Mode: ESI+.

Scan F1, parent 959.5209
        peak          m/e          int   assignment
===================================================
           1      129.056           15
           2      141.017           18    C6H5O4+
           3      147.066           19   C6H11O4+
           4      149.134            9
           5      159.029            8    C6H7O5+
           6      163.059            9
           7      189.163           14    C14H21+
           8      205.158           14   C14H21O+
           9      207.174           20   C14H23O+
          10      219.173            7   C15H23O+
          11      233.190           11   C16H25O+
          12      381.321            7
          13      403.339            8  C23H47O5+
          14      409.346            9   C29H45O+
          15      421.346           51   C30H45O+
          16      422.350           14
          17      439.358          100  C30H47O2+
          18      440.361           25
          19      457.369           67  C30H49O3+
          20      458.371           23
          21      597.383           10 C29H57O12+
          22      615.383           14
Tentatively CC1OC(OC2C(OC3C(OC4CCC5(C)C(CCC6(C)C5CC=C5C7CC(C)(CO)CC(O)C7(C)CCC56C)C4(C)CO)OC(C(=O)O)C(O)C3O)OC(CO)C(O)C2O)C(O)C(O)C1O or a related isomer (C48H78O19, [M+H]+). Observed at 298 s.
Chance of each structure for C48H78O19 [M+H]+: CC1OC(OC2C(OC3C(OC4CCC5(C)C(CCC6(C)C5CC=C5C7CC(C)(CO)CC(O)C7(C)CCC56C)C4(C)CO)OC(C(=O)O)C(O)C3O)OC(CO)C(O)C2O)C(O)C(O)C1O: 0.26; soyasaponin A3, CC1OC(OC2C(OC3C(OC4CCC5(C)C(CCC6(C)C5CC=C5C7CC(C)(C)C(O)C(O)C7(C)CCC56C)C4(C)CO)OC(C(=O)O)C(O)C3O)OC(CO)C(O)C2O)C(O)C(O)C1O: 0.11; CC1OC(OC2C(OC3C(OC4CCC5(C)C(CCC6(C)C5CC=C5C7CC(C)(CO)C(C)C(O)C7(C)CCC56C)C4CO)OC(C(=O)O)C(O)C3O)OC(CO)C(O)C2O)C(O)C(O)C1O: 0.05; other: 0.58

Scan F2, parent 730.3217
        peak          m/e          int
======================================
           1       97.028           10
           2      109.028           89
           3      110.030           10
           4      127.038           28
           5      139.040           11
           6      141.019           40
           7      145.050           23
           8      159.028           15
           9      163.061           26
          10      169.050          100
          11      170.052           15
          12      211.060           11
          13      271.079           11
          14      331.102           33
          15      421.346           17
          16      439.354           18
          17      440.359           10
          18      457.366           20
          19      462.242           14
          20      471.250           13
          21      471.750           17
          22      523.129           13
Small ions: 141.019 C6H5O4+, 139.040 C7H7O3+, 109.028 C6H5O2+. Observed at 323 s.

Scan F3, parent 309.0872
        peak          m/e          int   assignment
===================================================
           1      180.082            4   C13H10N+
           2      205.077            5   C14H9N2+
           3      206.084           20 C14H10N2+•
           4      207.090           10
           5      217.077            2
           6      232.062            3
           7      234.080            3
           8      235.087            7 C15H11N2O+ loss of C2H2O3
           9      263.081          100 C16H11N2O2+ loss of CH2O2
          10      264.084           16
          11      265.087            2
          12      281.092           11 C16H13N2O3+ loss of CO
          13      309.087            6 C17H13N2O4+ precursor
Likely Flazin, O=C(O)c1cc2c([nH]c3ccccc32)c(-c2ccc(CO)o2)n1 (C17H12N2O4, [M+H]+). Class: Harmala alkaloids. Observed at 274 s.
Chance of each structure for C17H12N2O4 [M+H]+: Flazin, O=C(O)c1cc2c([nH]c3ccccc32)c(-c2ccc(CO)o2)n1: 0.81; other: 0.19

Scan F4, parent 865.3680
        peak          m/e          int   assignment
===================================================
           1      220.094            6
           2      291.171           12 C16H23N2O3+
           3      321.184            6  C22H25O2+
           4      511.293            4
           5      527.288            4
           6      539.284            3
           7      540.286            3
           8      541.305            9
           9      557.299           11
          10      671.302            3
          11      673.322            6
          12      685.317            4
          13      686.320            3
          14      689.319           10
          15      690.316            5 C41H44N3O7+
          16      701.323            5 C43H45N2O7+
          17      703.333          100 C38H47N4O9+
          18      704.335           50
          19      705.339           13
          20      719.329           32
          21      720.333           15
          22      865.366           22 C47H53N4O12+ precursor
Ion formula probably C47H53N4O12+. Observed at 284 s.

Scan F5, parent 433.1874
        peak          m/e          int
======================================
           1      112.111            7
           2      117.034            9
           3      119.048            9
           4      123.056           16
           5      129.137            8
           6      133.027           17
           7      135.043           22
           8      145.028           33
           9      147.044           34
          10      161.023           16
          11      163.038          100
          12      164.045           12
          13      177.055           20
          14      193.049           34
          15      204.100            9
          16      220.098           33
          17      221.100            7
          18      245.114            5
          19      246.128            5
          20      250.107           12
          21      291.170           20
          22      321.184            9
Small ions: 123.056 C6H7N2O+, 112.111 C7H14N+. Observed at 281 s.

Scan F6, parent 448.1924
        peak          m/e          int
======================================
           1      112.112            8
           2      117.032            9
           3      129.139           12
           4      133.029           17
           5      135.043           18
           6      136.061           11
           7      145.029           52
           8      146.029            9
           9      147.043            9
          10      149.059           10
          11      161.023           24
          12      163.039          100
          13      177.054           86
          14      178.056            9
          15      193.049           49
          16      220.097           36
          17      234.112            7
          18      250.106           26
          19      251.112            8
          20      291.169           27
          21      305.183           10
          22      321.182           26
Ranked ion formulas (unconfirmed): C18H30N3O10+ (94% of fragment height). Small ions: 129.139 C7H17N2+, 112.112 C7H14N+. Observed at 286 s.

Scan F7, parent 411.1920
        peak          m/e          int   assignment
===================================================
           1      119.048            3
           2      135.043            4
           3      145.028           41    C9H5O2+
           4      146.030            6
           5      147.043           44 C9H7O2+ coumaroyl acylium
           6      148.046            6
           7      149.059            5    C9H9O2+
           8      177.054          100 C10H9O3+ feruloyl acylium
           9      178.058           15
          10      218.120            5
          11      235.142            5
          12      265.156            4 C14H21N2O3+
Likely COc1cc(C=CC(=O)NCCCCNC(=O)C=Cc2ccc(O)cc2)ccc1O (C23H26N2O5, [M+H]+). Class: Cinnamic acids and derivatives. Observed at 270 s.
Chance of each structure for C23H26N2O5 [M+H]+: COc1cc(C=CC(=O)NCCCCNC(=O)C=Cc2ccc(O)cc2)ccc1O: 0.71; Coumaroyl feruloylputrescine, COc1cc(C=CC(=O)N(CCCCN)C(=O)C=Cc2ccc(O)cc2)ccc1O: 0.04; other: 0.25

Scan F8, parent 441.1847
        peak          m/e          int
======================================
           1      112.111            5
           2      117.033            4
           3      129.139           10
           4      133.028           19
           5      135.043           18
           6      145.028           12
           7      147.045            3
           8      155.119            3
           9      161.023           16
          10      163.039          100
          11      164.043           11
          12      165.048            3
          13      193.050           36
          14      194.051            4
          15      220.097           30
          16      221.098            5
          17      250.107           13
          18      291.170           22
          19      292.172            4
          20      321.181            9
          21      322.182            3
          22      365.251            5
Ranked ion formulas (unconfirmed): C19H26N6NaO5+ (92% of fragment height). Small ions: 129.139 C7H17N2+, 112.111 C7H14N+. Observed at 275 s.

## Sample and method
Source given for the study: food metagenome
Mass spectrometer: maXis
Study design: Untargeted metabolomics of diverse complex food samples, including condiments, sauces, spices and sweeteners, extracted with ethanol. The study is a survey of food chemistry with no designed group comparison.
Preparation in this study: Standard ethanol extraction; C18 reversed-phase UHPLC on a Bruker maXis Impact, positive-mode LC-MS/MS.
This injection: extract: ethanol; material: Nekton recovering supplement for insect eating birds; method: C18 RP-UHPLC, positive mode, maXis Impact
Data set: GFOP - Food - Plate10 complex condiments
Keywords: Global FoodOmics, GFOP, food, complex, condiment, metabolome
MassIVE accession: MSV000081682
